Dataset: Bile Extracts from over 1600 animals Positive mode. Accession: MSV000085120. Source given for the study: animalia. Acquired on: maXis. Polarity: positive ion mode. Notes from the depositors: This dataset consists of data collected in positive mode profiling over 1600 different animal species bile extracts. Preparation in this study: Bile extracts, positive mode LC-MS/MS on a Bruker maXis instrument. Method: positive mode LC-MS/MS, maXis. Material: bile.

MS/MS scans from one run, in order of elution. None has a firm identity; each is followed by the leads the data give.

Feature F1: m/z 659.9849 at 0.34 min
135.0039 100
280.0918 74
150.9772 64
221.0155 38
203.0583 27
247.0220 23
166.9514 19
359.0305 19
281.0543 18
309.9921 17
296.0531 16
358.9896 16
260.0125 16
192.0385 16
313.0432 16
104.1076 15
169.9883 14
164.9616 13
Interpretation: Likely inorganic or metal-containing ion. A better scan would help confirm this. Estimated probability 0.76.

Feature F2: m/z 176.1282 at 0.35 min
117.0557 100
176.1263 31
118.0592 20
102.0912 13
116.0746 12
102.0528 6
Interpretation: Ion C8H18NO3+, likely [M+H]+ of C8H17NO3; structure open. Estimated probability 0.89.
Annotated peaks: 102.0912 C5H12NO+ (loss of C3H6O2); 117.0557 C5H9O3+ (loss of C3H9N); 176.1263 precursor

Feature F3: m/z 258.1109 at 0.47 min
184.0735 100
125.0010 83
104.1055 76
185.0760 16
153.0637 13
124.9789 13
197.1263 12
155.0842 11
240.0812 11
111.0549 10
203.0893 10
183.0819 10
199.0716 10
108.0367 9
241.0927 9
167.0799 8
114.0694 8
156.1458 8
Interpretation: Ion formula probably C8H21NO6P+. Class: Glycerophospholipids. Estimated probability 0.89.
Annotated peaks: 104.1055 C5H14NO+; 125.0010 C2H6O4P+; 155.0842 C5H16O3P+; 199.0716 C6H16O5P+ (loss of C2H5NO)

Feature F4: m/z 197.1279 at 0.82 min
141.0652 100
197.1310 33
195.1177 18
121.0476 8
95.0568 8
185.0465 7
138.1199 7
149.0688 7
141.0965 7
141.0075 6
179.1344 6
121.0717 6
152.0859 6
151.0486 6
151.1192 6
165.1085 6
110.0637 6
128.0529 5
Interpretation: Ion formula probably C10H17N2O2+. Estimated probability 0.66.
Annotated peaks: 141.0652 C6H9N2O2+ (loss of C4H8)

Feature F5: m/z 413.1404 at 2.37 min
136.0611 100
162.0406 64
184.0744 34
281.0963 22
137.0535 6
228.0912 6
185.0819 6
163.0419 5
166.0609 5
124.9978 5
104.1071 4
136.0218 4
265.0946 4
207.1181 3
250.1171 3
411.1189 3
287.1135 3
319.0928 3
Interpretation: Precursor loses C5H8O4 to 281.0963. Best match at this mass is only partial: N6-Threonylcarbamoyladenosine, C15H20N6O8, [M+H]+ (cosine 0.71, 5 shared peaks).

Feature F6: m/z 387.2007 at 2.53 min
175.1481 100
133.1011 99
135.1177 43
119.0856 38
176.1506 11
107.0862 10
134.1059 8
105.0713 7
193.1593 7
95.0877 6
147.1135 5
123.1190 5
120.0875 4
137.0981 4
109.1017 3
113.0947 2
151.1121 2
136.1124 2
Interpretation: Ion C19H31O8+, likely [M+H]+ of C19H30O8; structure open. Estimated probability 0.82.
Annotated peaks: 107.0862 C8H11+; 119.0856 C9H11+; 133.1011 C10H13+; 135.1177 C10H15+; 175.1481 C13H19+; 193.1593 C13H21O+

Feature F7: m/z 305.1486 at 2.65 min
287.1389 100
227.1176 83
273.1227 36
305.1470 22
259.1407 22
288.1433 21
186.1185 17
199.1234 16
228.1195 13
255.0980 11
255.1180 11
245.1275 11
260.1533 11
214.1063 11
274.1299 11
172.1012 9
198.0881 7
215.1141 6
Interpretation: Ion formula probably C16H21N2O4+. Estimated probability 0.58.
Annotated peaks: 199.1234 C13H15N2+; 214.1063 C10H16NO4+ (loss of C6H5N); 227.1176 C14H15N2O+ (loss of C2H6O3); 245.1275 C14H17N2O2+ (loss of C2H4O2); 273.1227 C15H17N2O3+ (loss of CH4O); 287.1389 C16H19N2O3+ (loss of H2O); 305.1470 precursor

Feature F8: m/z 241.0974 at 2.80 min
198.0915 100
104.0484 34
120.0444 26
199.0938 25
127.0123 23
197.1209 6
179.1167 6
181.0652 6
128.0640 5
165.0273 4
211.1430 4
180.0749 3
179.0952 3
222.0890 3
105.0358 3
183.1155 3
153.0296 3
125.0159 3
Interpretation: Ion C14H13N2O2+, likely [M+H]+ of C14H12N2O2; structure open. Estimated probability 0.77.
Annotated peaks: 104.0484 C7H6N+; 120.0444 C7H6NO+; 181.0652 C13H9O+ (loss of CH4N2O); 198.0915 C13H12NO+ (loss of HNCO)

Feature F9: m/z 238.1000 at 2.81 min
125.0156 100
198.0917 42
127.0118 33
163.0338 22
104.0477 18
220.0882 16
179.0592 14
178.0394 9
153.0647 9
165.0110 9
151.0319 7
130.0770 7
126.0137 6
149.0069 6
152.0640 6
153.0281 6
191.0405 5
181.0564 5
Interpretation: [M+H]+ of C13H16ClNO; best candidate, uncertain: Ketamine, CNC1(c2ccccc2Cl)CCCCC1=O. Much of the strong signal is not assigned to this ion.

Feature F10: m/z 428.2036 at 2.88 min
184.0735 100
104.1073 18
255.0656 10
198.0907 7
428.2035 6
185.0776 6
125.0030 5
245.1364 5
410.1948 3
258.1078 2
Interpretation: Likely the lipid LPC 9:1;O2 (C17H34NO9P, [M+H]+). Estimated probability 0.74.
Annotated peaks: 104.1073 C5H14NO+; 198.0907 C13H12NO+; 245.1364 C12H21O5+; 428.2035 precursor

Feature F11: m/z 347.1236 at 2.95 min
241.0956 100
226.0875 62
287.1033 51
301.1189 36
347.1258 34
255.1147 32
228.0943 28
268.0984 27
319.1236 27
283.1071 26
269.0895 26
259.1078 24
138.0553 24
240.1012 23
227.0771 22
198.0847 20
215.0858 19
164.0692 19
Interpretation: Ion formula probably C17H19N2O6+. Estimated probability 0.80.
Annotated peaks: 138.0553 C7H8NO2+; 164.0692 C9H10NO2+; 226.0875 C14H12NO2+; 240.1012 C15H14NO2+; 241.0956 C14H13N2O2+; 255.1147 C15H15N2O2+ (loss of C2H4O4); 259.1078 C14H15N2O3+ (loss of C3H4O3); 268.0984 C16H14NO3+ (loss of CH5NO3); 283.1071 C16H15N2O3+ (loss of CH2O2 + H2O); 287.1033 C15H15N2O4+ (loss of C2H4O2); 301.1189 C16H17N2O4+ (loss of CH2O2); 347.1258 precursor

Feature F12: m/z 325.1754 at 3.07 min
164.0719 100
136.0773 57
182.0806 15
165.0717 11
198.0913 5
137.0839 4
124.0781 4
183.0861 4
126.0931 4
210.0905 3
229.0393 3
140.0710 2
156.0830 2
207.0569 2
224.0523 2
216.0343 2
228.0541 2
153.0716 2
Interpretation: Ion formula probably C16H25N2O5+. The call may need more than this one scan. Estimated probability 0.70.
Annotated peaks: 164.0719 C9H10NO2+; 182.0806 C9H12NO3+; 198.0913 C13H12NO+

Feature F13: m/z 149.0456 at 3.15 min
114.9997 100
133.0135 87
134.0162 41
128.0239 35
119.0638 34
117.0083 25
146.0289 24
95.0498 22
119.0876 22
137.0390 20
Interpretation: Ion formula probably C5H9O5+. A better scan would help confirm this. Much of the strong signal is not assigned to this ion.

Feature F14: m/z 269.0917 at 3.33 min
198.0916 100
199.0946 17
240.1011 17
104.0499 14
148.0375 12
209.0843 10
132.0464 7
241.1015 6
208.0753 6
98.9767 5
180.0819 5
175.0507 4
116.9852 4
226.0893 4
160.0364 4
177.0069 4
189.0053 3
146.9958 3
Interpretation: [M+H]+ of C15H12N2O3; best candidate, uncertain: 5-(4-Hydroxyphenyl)-5-phenylhydantoin, O=C1NC(=O)C(c2ccccc2)(c2ccc(O)cc2)N1. Class: Azolidines. Estimated probability 0.58.
Annotated peaks: 104.0499 C7H6N+; 148.0375 C8H6NO2+; 175.0507 C9H7N2O2+ (loss of C6H6O); 180.0819 C13H10N+ (loss of C2H3NO3); 198.0916 C13H12NO+ (loss of C2HNO2); 208.0753 C14H10NO+ (loss of CH3NO2)
Possible structures for C15H12N2O3 [M+H]+ (probability): 5-(4-Hydroxyphenyl)-5-phenylhydantoin, O=C1NC(=O)C(c2ccccc2)(c2ccc(O)cc2)N1 (58%); 3'-HPPH, O=C1NC(=O)C(c2ccccc2)(c2cccc(O)c2)N1 (29%); 5-(2-hydroxyphenyl)-5-phenylimidazolidine-2,4-dione, O=C1NC(=O)C(c2ccccc2)(c2ccccc2O)N1 (6%); not listed (7%)

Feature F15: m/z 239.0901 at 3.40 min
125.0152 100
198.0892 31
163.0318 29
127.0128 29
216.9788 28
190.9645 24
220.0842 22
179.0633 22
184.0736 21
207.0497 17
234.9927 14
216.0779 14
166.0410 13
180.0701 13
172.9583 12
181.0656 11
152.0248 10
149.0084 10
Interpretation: Ion formula probably C12H15O5+. A better scan would help confirm this. Much of the strong signal is not assigned to this ion.

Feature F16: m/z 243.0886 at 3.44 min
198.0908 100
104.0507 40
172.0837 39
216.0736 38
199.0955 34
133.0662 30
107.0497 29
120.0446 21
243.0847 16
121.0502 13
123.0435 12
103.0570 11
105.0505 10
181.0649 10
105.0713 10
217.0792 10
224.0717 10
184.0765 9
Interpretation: [M+H]+ of C12H10N4O2, probably lumichrome, Cc1cc2nc3[nH]c(=O)[nH]c(=O)c3nc2cc1C. Class: Pteridines and derivatives. A better scan would help confirm this. Estimated probability 0.72.
Annotated peaks: 104.0507 C7H6N+; 105.0713 C8H9+; 107.0497 C7H7O+; 120.0446 C7H6NO+; 121.0502 C5H5N4+; 123.0435 C7H7O2+; 243.0847 precursor
Possible structures for C12H10N4O2 [M+H]+ (probability): lumichrome, Cc1cc2nc3[nH]c(=O)[nH]c(=O)c3nc2cc1C (72%); Cc1cc2nc3[nH]c(=O)c(=O)[nH]c3nc2cc1C (4%); not listed (24%)

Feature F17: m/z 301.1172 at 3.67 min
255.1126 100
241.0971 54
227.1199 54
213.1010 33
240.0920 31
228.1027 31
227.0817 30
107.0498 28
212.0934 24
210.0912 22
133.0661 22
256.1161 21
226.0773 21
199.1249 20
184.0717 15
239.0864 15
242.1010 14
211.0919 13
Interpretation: Ion C16H17N2O4+, likely [M+H]+ of C16H16N2O4; structure open. Estimated probability 0.86.
Annotated peaks: 107.0498 C7H7O+; 133.0661 C9H9O+; 210.0912 C14H12NO+ (loss of C2H5NO3); 213.1010 C13H13N2O+ (loss of C3H4O3); 227.0817 C13H11N2O2+ (loss of C3H6O2); 228.1027 C14H14NO2+ (loss of C2H3NO2); 241.0971 C14H13N2O2+ (loss of C2H4O2); 255.1126 C15H15N2O2+ (loss of CH2O2)
Possible structures for C16H16N2O4 [M+H]+ (probability): C=CC1=C(C)C(=CC2=NC(=O)C(CCC(=O)O)=C2C)NC1=O (18%); not listed (82%)

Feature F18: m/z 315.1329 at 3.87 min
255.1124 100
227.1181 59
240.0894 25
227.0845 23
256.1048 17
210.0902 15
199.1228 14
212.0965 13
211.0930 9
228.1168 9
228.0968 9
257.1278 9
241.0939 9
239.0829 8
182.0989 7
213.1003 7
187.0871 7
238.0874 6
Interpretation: Ion C17H19N2O4+, likely [M+H]+ of C17H18N2O4; structure open. Estimated probability 0.78.
Annotated peaks: 187.0871 C11H11N2O+; 199.1228 C13H15N2+; 210.0902 C14H12NO+; 213.1003 C13H13N2O+; 227.1181 C14H15N2O+ (loss of C3H4O3); 238.0874 C15H12NO2+ (loss of C2H7NO2); 239.0829 C14H11N2O2+ (loss of C3H8O2); 255.1124 C15H15N2O2+ (loss of C2H4O2); 257.1278 C15H17N2O2+ (loss of C2H2O2)

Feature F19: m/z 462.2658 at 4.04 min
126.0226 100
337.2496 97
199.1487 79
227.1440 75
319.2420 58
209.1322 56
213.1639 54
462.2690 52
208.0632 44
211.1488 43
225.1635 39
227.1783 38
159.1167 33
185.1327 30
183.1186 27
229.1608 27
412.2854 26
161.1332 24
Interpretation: Ion formula probably C26H40NO4S+. Estimated probability 0.64.
Annotated peaks: 126.0226 C2H8NO3S+; 159.1167 C12H15+; 161.1332 C12H17+; 183.1186 C11H19S+; 185.1327 C14H17+; 199.1487 C15H19+; 208.0632 C7H14NO4S+; 209.1322 C16H17+; 211.1488 C16H19+; 213.1639 C16H21+; 225.1635 C17H21+; 227.1783 C17H23+; 229.1608 C13H25OS+; 337.2496 C24H33O+; 412.2854 C26H38NO3+ (loss of H2OS); 462.2690 precursor

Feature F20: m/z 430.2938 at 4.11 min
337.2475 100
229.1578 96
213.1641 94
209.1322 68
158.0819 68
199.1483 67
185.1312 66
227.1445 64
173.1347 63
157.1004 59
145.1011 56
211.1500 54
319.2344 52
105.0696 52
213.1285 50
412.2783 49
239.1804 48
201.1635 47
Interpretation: The ion is C26H40NO4+. Class: Steroids and steroid derivatives. Estimated probability 1.00.
Annotated peaks: 105.0696 C8H9+; 145.1011 C11H13+; 157.1004 C12H13+; 158.0819 C7H12NO3+; 185.1312 C14H17+; 199.1483 C15H19+; 201.1635 C15H21+; 209.1322 C16H17+; 213.1285 C15H17O+; 213.1641 C16H21+; 227.1445 C16H19O+; 229.1578 C16H21O+; 239.1804 C18H23+

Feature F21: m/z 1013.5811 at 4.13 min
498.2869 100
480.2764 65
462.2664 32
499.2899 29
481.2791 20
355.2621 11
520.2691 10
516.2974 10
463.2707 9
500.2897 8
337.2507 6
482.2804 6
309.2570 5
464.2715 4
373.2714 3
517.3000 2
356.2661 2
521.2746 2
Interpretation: Ion formula probably C52H89N2O13S2+. Another ion of the same compound would help confirm this. Estimated probability 0.84.
Annotated peaks: 309.2570 C23H33+

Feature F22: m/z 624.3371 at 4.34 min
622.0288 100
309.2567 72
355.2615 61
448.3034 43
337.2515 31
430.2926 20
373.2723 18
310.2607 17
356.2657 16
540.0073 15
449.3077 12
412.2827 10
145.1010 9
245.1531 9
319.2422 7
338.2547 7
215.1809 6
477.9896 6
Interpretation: Ion C32H50NO11+, likely [M+H]+ of C32H49NO11; structure open. Estimated probability 0.80.
Annotated peaks: 145.1010 C11H13+; 215.1809 C16H23+; 245.1531 C16H21O2+; 309.2567 C23H33+; 319.2422 C24H31+; 337.2515 C24H33O+; 355.2615 C24H35O2+; 373.2723 C24H37O3+; 412.2827 C26H38NO3+; 430.2926 C26H40NO4+; 448.3034 C26H42NO5+
Possible structures for C32H49NO11 [M+H]+ (probability): CC(CCC(=O)NCC(=O)O)C1CCC2C3CCC4CC(OC(=O)C(O)C(O)C(O)C(O)C=O)CCC4(C)C3CC(=O)C12C (in silico) (15%); not listed (85%)

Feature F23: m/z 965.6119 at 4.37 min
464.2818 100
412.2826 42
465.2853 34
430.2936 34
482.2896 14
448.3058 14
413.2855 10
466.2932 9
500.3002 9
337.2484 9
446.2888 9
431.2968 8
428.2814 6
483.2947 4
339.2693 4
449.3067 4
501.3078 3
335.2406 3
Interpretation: Ion formula probably C53H86N2NaO12+. Another ion of the same compound would help confirm this. Estimated probability 0.53.
Annotated peaks: 339.2693 C24H35O+

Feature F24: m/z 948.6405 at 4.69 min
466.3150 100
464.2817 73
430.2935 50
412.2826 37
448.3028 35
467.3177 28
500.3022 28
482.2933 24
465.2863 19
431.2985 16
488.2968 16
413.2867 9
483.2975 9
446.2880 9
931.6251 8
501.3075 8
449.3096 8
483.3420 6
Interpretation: Ion formula probably C52H90N3O12+. Another ion of the same compound would help confirm this. Estimated probability 0.71.
Annotated peaks: 449.3096 C23H45O8+; 931.6251 C52H87N2O12+ (loss of NH3)

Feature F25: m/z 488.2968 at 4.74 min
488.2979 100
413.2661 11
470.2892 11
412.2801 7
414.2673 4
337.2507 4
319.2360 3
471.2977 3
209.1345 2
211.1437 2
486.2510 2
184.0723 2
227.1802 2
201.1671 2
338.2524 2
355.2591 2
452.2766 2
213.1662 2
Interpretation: [M+Na]+ of C26H43NO6; probably glycocholic acid, CC(CCC(=O)NCC(=O)O)C1CCC2C3C(O)CC4CC(O)CCC4(C)C3CC(O)C12C or a near isomer. Class: Steroids and steroid derivatives. Estimated probability 0.84.
Annotated peaks: 227.1802 C17H23+; 355.2591 C22H36NaO2+; 413.2661 C24H38NaO4+ (loss of C2H5NO2); 470.2892 C26H41NNaO5+ (loss of H2O); 488.2979 precursor
Possible structures for C26H43NO6 [M+Na]+ (probability): CC(CCC(=O)NCC(=O)O)C1CCC2C3(O)CCC4CC(O)CCC4(C)C3CC(O)C12C (6%); glycocholic acid, CC(CCC(=O)NCC(=O)O)C1CCC2C3C(O)CC4CC(O)CCC4(C)C3CC(O)C12C (5%); glycohyocholic acid, CC(CCC(=O)NCC(=O)O)C1CCC2C3C(O)C(O)C4CC(O)CCC4(C)C3CCC12C (4%); CC(CCC(=O)NCC(=O)O)C1CCC2C3CC(O)C4CC(O)CCC4(C)C3CC(O)C12C (4%); not listed (81%)
